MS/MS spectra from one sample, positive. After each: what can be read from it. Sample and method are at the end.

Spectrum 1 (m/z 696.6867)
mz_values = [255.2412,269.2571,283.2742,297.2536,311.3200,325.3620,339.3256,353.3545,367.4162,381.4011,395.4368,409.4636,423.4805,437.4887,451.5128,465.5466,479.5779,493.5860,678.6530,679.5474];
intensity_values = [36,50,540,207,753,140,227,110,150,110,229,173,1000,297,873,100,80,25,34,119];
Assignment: The ion is C44H90NO4+. A better scan would help confirm this. RT 4259 s.

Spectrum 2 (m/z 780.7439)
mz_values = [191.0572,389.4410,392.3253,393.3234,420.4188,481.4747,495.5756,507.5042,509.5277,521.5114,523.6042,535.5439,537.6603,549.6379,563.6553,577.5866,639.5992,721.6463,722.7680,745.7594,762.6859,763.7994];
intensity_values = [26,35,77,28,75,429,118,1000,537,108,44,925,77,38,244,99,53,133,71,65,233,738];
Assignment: Ion formula probably C49H98NO5+. RT 4259 s.

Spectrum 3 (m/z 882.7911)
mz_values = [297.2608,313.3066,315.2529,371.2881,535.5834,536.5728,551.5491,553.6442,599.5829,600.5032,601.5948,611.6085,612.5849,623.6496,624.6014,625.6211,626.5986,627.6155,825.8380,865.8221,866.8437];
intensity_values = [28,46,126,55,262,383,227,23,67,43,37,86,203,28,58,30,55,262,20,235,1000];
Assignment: Ion formula probably C57H104NO5+. A better scan would help confirm this. RT 4260 s.

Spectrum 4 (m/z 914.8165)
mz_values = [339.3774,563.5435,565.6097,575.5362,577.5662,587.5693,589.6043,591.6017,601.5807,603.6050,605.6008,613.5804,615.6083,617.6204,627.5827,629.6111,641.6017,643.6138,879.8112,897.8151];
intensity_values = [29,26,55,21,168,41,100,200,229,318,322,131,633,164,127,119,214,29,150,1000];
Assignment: Assigned ions: 615.6083 C42H79O2+, 605.6008 C44H77+. Ion formula probably C58H108NO6+. Likely class: Glycerolipids. RT 4266 s.

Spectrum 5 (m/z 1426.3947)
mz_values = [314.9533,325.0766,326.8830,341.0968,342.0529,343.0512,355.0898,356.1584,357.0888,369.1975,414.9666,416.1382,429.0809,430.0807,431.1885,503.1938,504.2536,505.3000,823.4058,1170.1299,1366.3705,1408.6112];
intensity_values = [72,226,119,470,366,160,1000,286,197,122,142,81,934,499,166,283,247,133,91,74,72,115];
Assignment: Likely siloxane background ion. A better scan would help confirm this. RT 4256 s.

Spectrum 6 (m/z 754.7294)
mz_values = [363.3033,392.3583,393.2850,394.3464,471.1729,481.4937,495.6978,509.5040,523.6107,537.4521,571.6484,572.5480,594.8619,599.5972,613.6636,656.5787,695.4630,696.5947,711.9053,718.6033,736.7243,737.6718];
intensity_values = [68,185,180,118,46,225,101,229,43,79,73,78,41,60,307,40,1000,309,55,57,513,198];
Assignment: Main product ions: 613.6636 C44H85+, 599.5972 C38H79O4+. Ion formula probably C47H96NO5+. RT 4262 s.

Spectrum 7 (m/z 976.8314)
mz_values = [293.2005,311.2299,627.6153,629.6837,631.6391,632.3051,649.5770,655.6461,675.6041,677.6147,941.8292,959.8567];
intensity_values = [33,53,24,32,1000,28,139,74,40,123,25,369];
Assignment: Ion formula probably C63H110NO6+. RT 4255 s.

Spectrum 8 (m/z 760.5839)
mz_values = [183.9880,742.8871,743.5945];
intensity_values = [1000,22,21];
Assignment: Ion formula probably C42H83NO8P+. RT 4257 s.

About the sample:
Source: Homo sapiens
Instrument: LTQ Orbitrap Velos
Run details: method: lipidomics, positive mode; treatment: icMERS-CoV infection; time: 3 hours; material: Calu-3 2B4 cells
Study: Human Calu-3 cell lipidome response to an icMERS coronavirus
